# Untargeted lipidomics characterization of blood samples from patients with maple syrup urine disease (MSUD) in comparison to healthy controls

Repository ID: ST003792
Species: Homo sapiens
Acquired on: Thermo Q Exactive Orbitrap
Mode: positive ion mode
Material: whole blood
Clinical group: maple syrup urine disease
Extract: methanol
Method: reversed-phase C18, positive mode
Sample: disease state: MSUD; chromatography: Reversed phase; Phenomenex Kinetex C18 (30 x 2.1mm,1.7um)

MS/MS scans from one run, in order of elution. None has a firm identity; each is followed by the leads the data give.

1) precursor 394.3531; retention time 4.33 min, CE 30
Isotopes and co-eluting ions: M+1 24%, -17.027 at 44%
57.071|3933 [C4H9+]
71.086|5923 [C5H11+]
73.071|3022
89.060|10000
119.013|3772
126.002|3474
135.080|3870 [C9H11O+]
195.123|5830 [C8H19O5+]
209.117|9863
323.754|3701
Call: C21H48NO5+; most likely C21H44O5 as [M+NH4]+. No structure assigned. Likely class: Organooxygen compounds. A better scan would help confirm this. Confidence 0.91.
Chance of each structure for C21H44O5 [M+NH4]+: 12% 2-[2-[2-(2-tridecoxyethoxy)ethoxy]ethoxy]ethanol, CCCCCCCCCCCCCOCCOCCOCCOCCO; 6% 2-[2-[2-(2-tridecan-7-yloxyethoxy)ethoxy]ethoxy]ethanol, CCCCCCC(CCCCCC)OCCOCCOCCOCCO; 4% CCCCCCCCCCCC(C)OCCOCCOCCOCCO (in silico); 78% none of these

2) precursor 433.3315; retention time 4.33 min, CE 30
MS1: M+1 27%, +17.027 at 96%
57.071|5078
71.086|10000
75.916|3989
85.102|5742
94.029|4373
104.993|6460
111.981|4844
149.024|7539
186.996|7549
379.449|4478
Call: Ion formula C27H45O4+; adduct and structure open. A better scan would help confirm this. Some main peaks are unassigned, so the spectrum may be mixed.

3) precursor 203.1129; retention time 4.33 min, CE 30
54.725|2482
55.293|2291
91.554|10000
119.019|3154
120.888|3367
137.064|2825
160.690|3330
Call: Reads as magnesium adduct ion (MgC8H19O4+). A better scan would help confirm this. Confidence 0.78. The spectrum may be mixed.

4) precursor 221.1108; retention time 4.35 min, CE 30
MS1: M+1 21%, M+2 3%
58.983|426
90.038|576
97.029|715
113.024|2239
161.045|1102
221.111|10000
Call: Unknown.

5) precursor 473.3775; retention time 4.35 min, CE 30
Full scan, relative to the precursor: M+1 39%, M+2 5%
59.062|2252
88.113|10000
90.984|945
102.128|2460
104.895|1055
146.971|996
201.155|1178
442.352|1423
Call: Unknown.

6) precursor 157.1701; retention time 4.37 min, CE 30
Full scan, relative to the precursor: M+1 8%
97.065|362
101.108|1071 [C5H13N2+ (loss of C4H8)]
144.002|258
152.141|293
157.170|10000 [precursor]
Call: Ion formula probably C9H21N2+. Confidence 0.68.

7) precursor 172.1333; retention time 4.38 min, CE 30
57.071|5825 [C4H9+]
57.073|1095
84.082|2228 [C5H10N+ (loss of C4H8O2)]
112.076|10000 [C6H10NO+ (loss of C3H8O)]
116.053|1847
130.086|1186 [C6H12NO2+ (loss of C3H6)]
172.133|5273 [precursor]
Call: C9H18NO2+; most likely C9H17NO2 as [M+H]+. No structure assigned. Confidence 0.72. The spectrum may be mixed.

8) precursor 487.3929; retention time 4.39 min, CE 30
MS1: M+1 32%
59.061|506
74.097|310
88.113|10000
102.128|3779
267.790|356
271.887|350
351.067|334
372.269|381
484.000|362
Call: No annotation.

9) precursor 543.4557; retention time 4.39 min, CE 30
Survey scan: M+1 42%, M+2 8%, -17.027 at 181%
65.909|817
88.113|1270 [C5H14N+]
92.934|875
102.128|10000 [C6H16N+]
126.980|793
130.159|810 [C8H20N+]
200.798|1063
Call: Ion formula probably C27H63N2O8+. Another ion of the same compound would help confirm this. Confidence 0.72.

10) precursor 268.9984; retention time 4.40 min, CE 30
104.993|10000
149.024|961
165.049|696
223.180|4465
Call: Reads as salt cluster ion (C6H9O6Na4+). A better scan would help confirm this. Confidence 0.95. The spectrum may be mixed.

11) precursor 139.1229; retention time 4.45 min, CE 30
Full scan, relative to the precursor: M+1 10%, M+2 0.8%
83.061|261 [C4H7N2+ (loss of C4H8)]
109.076|154 [C6H9N2+ (loss of C2H6)]
110.084|500
124.100|59
139.123|10000 [precursor]
Call: C8H15N2+; most likely C8H14N2 as [M+H]+. No structure assigned. Confidence 0.81.

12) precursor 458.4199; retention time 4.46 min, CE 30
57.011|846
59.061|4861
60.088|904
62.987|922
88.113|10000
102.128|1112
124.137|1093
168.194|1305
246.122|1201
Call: No confident match or formula. The spectrum may be mixed.

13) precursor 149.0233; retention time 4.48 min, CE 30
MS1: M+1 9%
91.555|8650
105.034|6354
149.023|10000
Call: Ion formula C8H5O3+; adduct and structure open. A better scan would help confirm this.

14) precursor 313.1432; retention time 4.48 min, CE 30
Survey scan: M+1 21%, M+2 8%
50.928|1145
78.112|1168
91.055|10000 [C7H7+]
149.023|3828 [C8H5O3+]
158.939|1478
192.145|1372
228.891|1730
Call: Tentatively Benzyl butyl phthalate, CCCCOC(=O)c1ccccc1C(=O)OCc1ccccc1 or a related isomer (C19H20O4, [M+H]+). Likely class: Benzene and substituted derivatives. Confidence 0.64.
Chance of each structure for C19H20O4 [M+H]+: 64% Benzyl butyl phthalate, CCCCOC(=O)c1ccccc1C(=O)OCc1ccccc1; 36% none of these

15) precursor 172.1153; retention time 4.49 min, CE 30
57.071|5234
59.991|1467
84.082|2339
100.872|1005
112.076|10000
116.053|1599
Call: Ion formula probably C9H18NS+. This spectrum alone may not be enough to confirm it. The spectrum may be mixed.

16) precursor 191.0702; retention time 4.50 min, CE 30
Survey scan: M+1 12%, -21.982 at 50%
59.593|365
81.797|346
82.221|360
91.552|1072
95.679|360
149.023|10000 [C8H5O3+ (loss of C3H6)]
Call: Ion formula C11H11O3+; adduct and structure open. A better scan would help confirm this. Confidence 0.94.
Chance of each structure for C11H12O4 [M+H-H2O]+: 19% 2-propoxycarbonylbenzoic acid, CCCOC(=O)c1ccccc1C(=O)O; 81% none of these

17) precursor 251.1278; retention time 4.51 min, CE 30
59.050|8496 [C3H7O+]
65.974|998
77.943|1071
93.970|1334
105.972|1041
126.099|1197
149.023|10000 [C8H5O3+]
Call: Ion formula probably C14H19O4+. Confidence 0.62. The spectrum may be mixed.
Chance of each structure for C14H18O4 [M+H]+: 30% Dipropyl phthalate, CCCOC(=O)c1ccccc1C(=O)OCCC; 4% Monohexyl Phthalate, CCCCCCOC(=O)c1ccccc1C(=O)O; 4% Diisopropyl phthalate, CC(C)OC(=O)c1ccccc1C(=O)OC(C)C; 62% none of these

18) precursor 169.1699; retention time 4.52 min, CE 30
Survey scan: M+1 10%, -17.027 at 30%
57.071|1082 [C4H9+]
69.071|897 [C5H9+]
71.086|715 [C5H11+ (loss of C5H10N2)]
72.082|644 [C4H10N+ (loss of C6H11N)]
84.082|1713 [C5H10N+ (loss of C5H11N)]
86.097|3582 [C5H12N+ (loss of C5H9N)]
100.113|642 [C6H14N+ (loss of C4H7N)]
109.065|1302
123.081|782
169.170|10000 [precursor]
Call: C10H21N2+; most likely C10H20N2 as [M+H]+. No structure assigned. Confidence 0.73.

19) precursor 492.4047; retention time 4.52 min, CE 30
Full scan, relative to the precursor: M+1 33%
60.081|551 [C3H10N+]
73.954|379
97.083|326
101.958|352
102.128|10000 [C6H16N+]
177.939|443
221.969|339
258.325|379
Call: Ion formula probably C30H54NO4+. Confidence 0.63.

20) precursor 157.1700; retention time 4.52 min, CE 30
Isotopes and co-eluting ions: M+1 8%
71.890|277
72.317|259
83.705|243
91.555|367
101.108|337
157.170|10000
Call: Ion formula probably C9H21N2+. A better scan would help confirm this.

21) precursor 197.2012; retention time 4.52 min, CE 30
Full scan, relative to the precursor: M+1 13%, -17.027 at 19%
71.086|1643 [C5H11+]
88.113|788 [C5H14N+]
98.097|1375 [C6H12N+ (loss of C6H13N)]
100.113|2235 [C6H14N+ (loss of C6H11N)]
127.123|1058 [C7H15N2+ (loss of C5H10)]
137.096|816
166.064|627
168.175|711 [C11H22N+ (loss of CH3N)]
179.154|1985
197.201|10000 [precursor]
Call: Ion formula probably C12H25N2+. Confidence 0.82.

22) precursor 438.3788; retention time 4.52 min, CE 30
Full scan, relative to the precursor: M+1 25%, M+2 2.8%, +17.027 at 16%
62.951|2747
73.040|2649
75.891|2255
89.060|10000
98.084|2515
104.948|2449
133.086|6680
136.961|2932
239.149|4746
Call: Ion formula C23H52NO6+; adduct and structure open. A better scan would help confirm this.

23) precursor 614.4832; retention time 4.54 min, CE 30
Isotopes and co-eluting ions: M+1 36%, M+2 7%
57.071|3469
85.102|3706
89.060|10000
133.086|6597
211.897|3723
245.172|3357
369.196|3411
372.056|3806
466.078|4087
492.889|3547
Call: C31H68NO10+; most likely C31H64O10 as [M+NH4]+. No structure assigned. Some main peaks are unassigned, so the spectrum may be mixed.

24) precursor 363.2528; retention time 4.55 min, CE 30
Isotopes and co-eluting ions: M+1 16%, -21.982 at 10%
57.071|10000 [C4H9+]
63.935|2725
91.976|2727
149.023|9136 [C8H5O3+]
184.901|2886
Call: Likely Diheptyl phthalate, CCCCCCCOC(=O)c1ccccc1C(=O)OCCCCCCC or a close isomer (C22H34O4, [M+H]+). Likely class: Benzene and substituted derivatives. Confidence 0.80.
Chance of each structure for C22H34O4 [M+H]+: 30% Diisoheptyl phthalate, CC(C)CCCCOC(=O)c1ccccc1C(=O)OCCCCC(C)C; 11% Diheptyl phthalate, CCCCCCCOC(=O)c1ccccc1C(=O)OCCCCCCC; 3% Butyl decyl phthalate, CCCCCCCCCCOC(=O)c1ccccc1C(=O)OCCCC; 56% none of these

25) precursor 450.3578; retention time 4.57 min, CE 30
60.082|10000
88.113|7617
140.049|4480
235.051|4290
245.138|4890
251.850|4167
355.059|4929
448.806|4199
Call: Ion formula C27H48NO4+; adduct and structure open. Another ion of the same compound would help confirm this. Some main peaks are unassigned, so the spectrum may be mixed. The spectrum may be mixed.

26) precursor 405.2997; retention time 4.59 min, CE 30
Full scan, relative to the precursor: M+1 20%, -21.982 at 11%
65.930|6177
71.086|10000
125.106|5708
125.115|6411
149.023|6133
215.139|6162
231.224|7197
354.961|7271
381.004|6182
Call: Ion formula probably C25H41O4+. A better scan would help confirm this. Some main peaks are unassigned, so the spectrum may be mixed.

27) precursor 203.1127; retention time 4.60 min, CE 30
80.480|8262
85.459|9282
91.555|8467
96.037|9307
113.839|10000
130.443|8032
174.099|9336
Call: Reads as magnesium adduct ion (MgC8H19O4+). A better scan would help confirm this. Confidence 0.78. The spectrum may be mixed.

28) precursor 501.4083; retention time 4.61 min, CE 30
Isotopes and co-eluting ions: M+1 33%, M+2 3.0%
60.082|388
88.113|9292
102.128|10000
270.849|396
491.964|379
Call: Ranked ion formulas (unconfirmed): C28H57N2O3S+ 0.26.

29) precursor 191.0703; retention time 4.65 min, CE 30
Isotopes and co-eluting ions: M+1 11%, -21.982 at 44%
54.028|304
91.550|560
91.556|842
149.023|10000 [C8H5O3+ (loss of C3H6)]
159.109|366
Call: Ion formula C11H11O3+; adduct and structure open. A better scan would help confirm this. Confidence 0.94.
Chance of each structure for C11H12O4 [M+H-H2O]+: 19% 2-propoxycarbonylbenzoic acid, CCCOC(=O)c1ccccc1C(=O)O; 81% none of these

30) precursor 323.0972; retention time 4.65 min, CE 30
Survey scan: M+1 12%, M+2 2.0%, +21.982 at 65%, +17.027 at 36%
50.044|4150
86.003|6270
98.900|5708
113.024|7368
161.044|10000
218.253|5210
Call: Ion formula probably C12H19O10+. A better scan would help confirm this. Some main peaks are unassigned, so the spectrum may be mixed.
